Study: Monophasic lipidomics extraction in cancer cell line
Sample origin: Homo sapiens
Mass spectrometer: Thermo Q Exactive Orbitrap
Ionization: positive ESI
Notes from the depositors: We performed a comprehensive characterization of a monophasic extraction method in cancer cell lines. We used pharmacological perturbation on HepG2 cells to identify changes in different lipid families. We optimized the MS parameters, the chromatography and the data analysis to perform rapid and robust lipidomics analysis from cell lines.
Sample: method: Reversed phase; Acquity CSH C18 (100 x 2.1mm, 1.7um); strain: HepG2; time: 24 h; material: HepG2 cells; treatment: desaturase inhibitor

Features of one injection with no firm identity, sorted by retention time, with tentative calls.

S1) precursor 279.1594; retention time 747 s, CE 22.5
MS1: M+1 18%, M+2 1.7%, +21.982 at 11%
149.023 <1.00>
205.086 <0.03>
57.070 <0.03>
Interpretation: Ion C16H23O4+, likely [M+H]+ of C16H22O4; structure open.
Peak formulas, by exact mass: 149.023: C8H5O3+
Possible structures for C16H22O4 [M+H]+ (probability): Dibutyl phthalate, CCCCOC(=O)c1ccccc1C(=O)OCCCC, p=0.44; Diisobutyl phthalate, CC(C)COC(=O)c1ccccc1C(=O)OCC(C)C, p=0.07; Butyl isobutyl phthalate, CCCCOC(=O)c1ccccc1C(=O)OCC(C)C, p=0.06; Octyl hydrogen phthalate, CCCCCCCCOC(=O)c1ccccc1C(=O)O, p=0.04; not listed, p=0.39

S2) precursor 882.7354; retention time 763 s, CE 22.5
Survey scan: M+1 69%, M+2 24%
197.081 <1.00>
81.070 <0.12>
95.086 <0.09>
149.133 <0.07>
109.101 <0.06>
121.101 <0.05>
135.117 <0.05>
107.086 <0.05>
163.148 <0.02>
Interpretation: [M+NH4]+ of C59H92O4, probably Ubiquinol, COc1c(O)c(C)c(CC=C(C)CCC=C(C)CCC=C(C)CCC=C(C)CCC=C(C)CCC=C(C)CCC=C(C)CCC=C(C)CCC=C(C)CCC=C(C)C)c(O)c1OC. Likely class: Prenol lipids.
Peak formulas, by exact mass: 81.070: C6H9+; 95.086: C7H11+; 107.086: C8H11+; 109.101: C8H13+; 121.101: C9H13+; 135.117: C10H15+; 149.133: C11H17+; 197.081: C10H13O4+
Possible structures for C59H92O4 [M+NH4]+ (probability): Ubiquinol, COc1c(O)c(C)c(CC=C(C)CCC=C(C)CCC=C(C)CCC=C(C)CCC=C(C)CCC=C(C)CCC=C(C)CCC=C(C)CCC=C(C)CCC=C(C)C)c(O)c1OC, p=0.75; not listed, p=0.25

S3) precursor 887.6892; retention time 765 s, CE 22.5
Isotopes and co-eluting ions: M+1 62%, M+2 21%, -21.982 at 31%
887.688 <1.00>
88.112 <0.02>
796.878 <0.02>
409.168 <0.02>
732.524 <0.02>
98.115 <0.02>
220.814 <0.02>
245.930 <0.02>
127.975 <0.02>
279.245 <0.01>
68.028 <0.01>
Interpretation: The ion is C59H92NaO4+. Another ion of the same compound would help confirm this.

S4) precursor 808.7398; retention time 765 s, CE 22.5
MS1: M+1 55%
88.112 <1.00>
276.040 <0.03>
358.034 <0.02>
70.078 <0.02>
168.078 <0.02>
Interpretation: Best ion formula, uncertain: C50H98NO6+.
Peak formulas, by exact mass: 88.112: C5H14N+

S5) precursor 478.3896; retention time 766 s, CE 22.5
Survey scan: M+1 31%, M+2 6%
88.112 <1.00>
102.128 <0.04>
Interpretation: Best ion formula, uncertain: C29H52NO4+. Likely class: Steroids and steroid derivatives.
Peak formulas, by exact mass: 88.112: C5H14N+

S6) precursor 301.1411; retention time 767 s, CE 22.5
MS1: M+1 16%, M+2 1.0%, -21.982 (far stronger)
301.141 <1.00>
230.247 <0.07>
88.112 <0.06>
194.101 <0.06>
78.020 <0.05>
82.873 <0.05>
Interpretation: The ion is C16H22NaO4+. Another ion of the same compound would help confirm this.

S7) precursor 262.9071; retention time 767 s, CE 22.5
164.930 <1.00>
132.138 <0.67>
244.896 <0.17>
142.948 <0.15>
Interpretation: Likely inorganic or metal-containing ion.

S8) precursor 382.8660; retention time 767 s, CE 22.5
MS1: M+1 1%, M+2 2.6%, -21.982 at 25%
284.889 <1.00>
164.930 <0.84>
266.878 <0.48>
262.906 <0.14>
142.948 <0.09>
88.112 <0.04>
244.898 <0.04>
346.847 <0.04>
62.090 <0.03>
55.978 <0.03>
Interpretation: Likely inorganic or metal-containing ion.

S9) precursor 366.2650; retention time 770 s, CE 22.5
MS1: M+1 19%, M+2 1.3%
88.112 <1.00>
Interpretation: The ion is C21H36NO4+. A better scan would help confirm this.
Peak formulas, by exact mass: 88.112: C5H14N+

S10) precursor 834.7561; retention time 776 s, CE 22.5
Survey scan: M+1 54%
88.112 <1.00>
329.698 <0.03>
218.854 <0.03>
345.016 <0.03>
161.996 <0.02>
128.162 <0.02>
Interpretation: Best ion formula, uncertain: C52H100NO6+.

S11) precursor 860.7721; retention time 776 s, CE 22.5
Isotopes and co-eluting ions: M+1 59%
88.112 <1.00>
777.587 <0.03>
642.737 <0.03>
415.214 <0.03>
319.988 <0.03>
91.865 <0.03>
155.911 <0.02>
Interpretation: Best ion formula, uncertain: C54H102NO6+.

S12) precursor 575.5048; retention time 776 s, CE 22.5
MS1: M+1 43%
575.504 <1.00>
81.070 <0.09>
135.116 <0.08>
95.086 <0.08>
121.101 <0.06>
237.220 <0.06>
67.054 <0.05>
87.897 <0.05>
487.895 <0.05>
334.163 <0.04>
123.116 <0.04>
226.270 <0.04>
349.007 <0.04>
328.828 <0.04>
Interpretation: Best ion formula, uncertain: C37H67O4+.
Peak formulas, by exact mass: 67.054: C5H7+; 81.070: C6H9+; 95.086: C7H11+; 121.101: C9H13+; 123.116: C9H15+; 135.116: C10H15+; 237.220: C16H29O+; 575.504: precursor

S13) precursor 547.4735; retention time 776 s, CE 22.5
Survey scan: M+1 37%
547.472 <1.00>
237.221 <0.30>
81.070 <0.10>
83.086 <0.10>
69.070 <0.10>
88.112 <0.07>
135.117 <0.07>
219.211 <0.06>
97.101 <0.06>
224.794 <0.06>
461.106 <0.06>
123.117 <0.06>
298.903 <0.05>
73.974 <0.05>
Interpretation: Best ion formula, uncertain: C35H63O4+. A better scan would help confirm this.
Peak formulas, by exact mass: 69.070: C5H9+; 81.070: C6H9+; 83.086: C6H11+; 97.101: C7H13+; 123.117: C9H15+; 135.117: C10H15+; 219.211: C16H27+; 237.221: C16H29O+; 547.472: precursor

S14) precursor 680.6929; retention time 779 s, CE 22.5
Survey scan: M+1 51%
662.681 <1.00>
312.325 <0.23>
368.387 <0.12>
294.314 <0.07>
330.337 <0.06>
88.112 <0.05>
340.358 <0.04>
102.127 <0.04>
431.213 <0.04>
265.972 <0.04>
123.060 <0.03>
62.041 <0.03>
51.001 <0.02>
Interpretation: Probably Cer 44:0;O2, C44H89NO3, as [M+H]+.
Peak formulas, by exact mass: 88.112: C5H14N+; 294.314: C20H40N+; 312.325: C20H42NO+; 330.337: C20H44NO2+; 368.387: C24H50NO+; 662.681: C44H88NO2+ (loss of H2O)

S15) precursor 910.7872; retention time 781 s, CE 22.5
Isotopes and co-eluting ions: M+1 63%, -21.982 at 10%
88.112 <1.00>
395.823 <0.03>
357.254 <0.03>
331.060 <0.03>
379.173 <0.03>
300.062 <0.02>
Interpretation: Best ion formula, uncertain: C58H104NO6+.

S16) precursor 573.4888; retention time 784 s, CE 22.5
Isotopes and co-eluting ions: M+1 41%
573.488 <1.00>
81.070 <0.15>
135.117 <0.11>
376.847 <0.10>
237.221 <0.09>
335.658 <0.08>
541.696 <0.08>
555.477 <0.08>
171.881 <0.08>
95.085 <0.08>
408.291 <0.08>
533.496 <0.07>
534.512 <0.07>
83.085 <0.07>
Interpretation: Best ion formula, uncertain: C37H65O4+.
Peak formulas, by exact mass: 81.070: C6H9+; 83.085: C6H11+; 95.085: C7H11+; 135.117: C10H15+; 237.221: C16H29O+; 555.477: C37H63O3+ (loss of H2O); 573.488: precursor
Possible structures for C37H64O4 [M+H]+ (probability): CCCCCCCCCCCC=CCC1OC1CCC1OC1CCCCCCCCCCCCC1=CC(C)OC1=O, p=0.10; CCCCCCCCCCCCCCCC=CCCC1OC1C1OC1CCCCCCCCCC1=CC(C)OC1=O, p=0.08; Dieporeticenin, CCCCCCCCCCC=CCCC1OC1CCC1OC1CCCCCCCCCCCCC1=CC(C)OC1=O, p=0.06; not listed, p=0.76

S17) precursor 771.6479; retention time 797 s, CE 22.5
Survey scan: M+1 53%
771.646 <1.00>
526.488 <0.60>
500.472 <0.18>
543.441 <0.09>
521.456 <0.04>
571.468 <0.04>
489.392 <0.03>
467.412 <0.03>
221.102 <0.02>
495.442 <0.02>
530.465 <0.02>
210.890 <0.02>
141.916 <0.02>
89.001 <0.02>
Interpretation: The ion is C47H88NaO6+. Another ion of the same compound would help confirm this.

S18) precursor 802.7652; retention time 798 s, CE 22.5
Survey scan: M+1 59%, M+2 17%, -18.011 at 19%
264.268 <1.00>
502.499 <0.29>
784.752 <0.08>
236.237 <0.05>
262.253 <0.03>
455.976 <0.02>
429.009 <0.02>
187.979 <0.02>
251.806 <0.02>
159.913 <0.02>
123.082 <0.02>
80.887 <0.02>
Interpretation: Ion C52H100NO4+, likely [M+H]+ of C52H99NO4; structure open. Likely class: Fatty Acyls.
Peak formulas, by exact mass: 236.237: C16H30N+; 264.268: C18H34N+; 502.499: C34H64NO+; 784.752: C52H98NO3+ (loss of H2O)
Possible structures for C52H99NO4 [M+H]+ (probability): CCCCCCCCC=CCCCCCCCC(=O)OCC(NC(=O)CCCCCCCCCCCCCCC)C(O)C=CCCCCCCCCCCCCC, p=0.45; CCCCCCCCC=CCCCCCCCC(=O)NC(COC(=O)CCCCCCCCCCCCCCC)C(O)C=CCCCCCCCCCCCCC, p=0.07; not listed, p=0.48

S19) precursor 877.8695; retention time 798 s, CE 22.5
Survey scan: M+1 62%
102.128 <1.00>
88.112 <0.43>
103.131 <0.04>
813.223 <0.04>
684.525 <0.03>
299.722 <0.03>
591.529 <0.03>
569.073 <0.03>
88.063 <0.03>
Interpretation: Fragments with one fitting formula: 102.128 C6H16N+, 88.112 C5H14N+. No confident formula. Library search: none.

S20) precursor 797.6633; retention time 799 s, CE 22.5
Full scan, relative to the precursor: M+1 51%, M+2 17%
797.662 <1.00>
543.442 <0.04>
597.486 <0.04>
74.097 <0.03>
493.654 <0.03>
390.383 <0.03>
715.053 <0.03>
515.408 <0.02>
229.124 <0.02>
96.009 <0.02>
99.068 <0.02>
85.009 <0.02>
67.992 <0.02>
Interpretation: Best ion formula, uncertain: C49H90NaO6+. A better scan would help confirm this.

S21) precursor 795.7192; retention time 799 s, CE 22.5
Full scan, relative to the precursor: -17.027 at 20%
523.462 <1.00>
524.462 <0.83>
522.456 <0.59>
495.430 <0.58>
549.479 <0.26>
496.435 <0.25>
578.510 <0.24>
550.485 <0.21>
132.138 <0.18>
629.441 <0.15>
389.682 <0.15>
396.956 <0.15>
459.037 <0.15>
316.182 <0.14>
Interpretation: Best ion formula, uncertain: C48H95N2O6+.

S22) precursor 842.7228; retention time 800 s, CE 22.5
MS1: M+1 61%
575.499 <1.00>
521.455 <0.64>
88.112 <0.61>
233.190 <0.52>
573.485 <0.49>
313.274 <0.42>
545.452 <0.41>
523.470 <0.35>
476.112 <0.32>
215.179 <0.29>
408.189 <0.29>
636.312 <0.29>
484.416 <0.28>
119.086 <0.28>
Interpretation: The ion is C53H96NO6+.
Peak formulas, by exact mass: 119.086: C9H11+; 215.179: C16H23+; 233.190: C16H25O+; 313.274: C19H37O3+; 484.416: C32H54NO2+; 521.455: C33H61O4+; 523.470: C33H63O4+; 573.485: C37H65O4+

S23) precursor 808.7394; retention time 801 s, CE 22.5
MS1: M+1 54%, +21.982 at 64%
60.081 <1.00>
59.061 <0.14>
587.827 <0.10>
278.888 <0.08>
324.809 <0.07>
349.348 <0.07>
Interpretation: Best ion formula, uncertain: C50H98NO6+.
Peak formulas, by exact mass: 60.081: C3H10N+; 349.348: C24H45O+

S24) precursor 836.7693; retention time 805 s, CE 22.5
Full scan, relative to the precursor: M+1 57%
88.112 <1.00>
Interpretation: Best ion formula, uncertain: C52H102NO6+. Likely class: Glycerolipids.

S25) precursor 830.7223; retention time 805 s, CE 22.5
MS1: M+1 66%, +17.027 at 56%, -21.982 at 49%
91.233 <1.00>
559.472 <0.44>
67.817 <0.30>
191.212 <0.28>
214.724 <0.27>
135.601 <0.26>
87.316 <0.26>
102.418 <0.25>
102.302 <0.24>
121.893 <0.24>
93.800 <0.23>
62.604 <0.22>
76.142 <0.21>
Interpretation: Best ion formula, uncertain: C52H96NO6+. Some main peaks are unassigned, so the spectrum may be mixed.

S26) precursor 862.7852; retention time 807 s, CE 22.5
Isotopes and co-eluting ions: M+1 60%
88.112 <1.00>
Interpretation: Best ion formula, uncertain: C54H104NO6+. A better scan would help confirm this.
Peak formulas, by exact mass: 88.112: C5H14N+

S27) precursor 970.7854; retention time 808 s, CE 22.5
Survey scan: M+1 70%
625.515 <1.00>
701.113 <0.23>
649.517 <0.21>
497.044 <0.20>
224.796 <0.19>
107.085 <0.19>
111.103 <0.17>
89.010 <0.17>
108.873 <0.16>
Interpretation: Ion C63H104NO6+, likely [M+NH4]+ of C63H100O6; structure open. Likely class: Glycerolipids.
Peak formulas, by exact mass: 107.085: C8H11+; 625.515: C41H69O4+; 649.517: C43H69O4+

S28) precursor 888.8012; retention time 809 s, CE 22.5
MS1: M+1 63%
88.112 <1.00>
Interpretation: Best ion formula, uncertain: C56H106NO6+. A better scan would help confirm this.

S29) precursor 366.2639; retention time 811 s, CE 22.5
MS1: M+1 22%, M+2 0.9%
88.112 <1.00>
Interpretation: Best ion formula, uncertain: C21H36NO4+. A better scan would help confirm this.
Peak formulas, by exact mass: 88.112: C5H14N+
Possible structures for C21H32O4 [M+NH4]+ (probability): CC(=O)C1(O)CCC2C3CCC4CC(O)CCC4(C)C3C(=O)CC21C, p=0.10; not listed, p=0.90
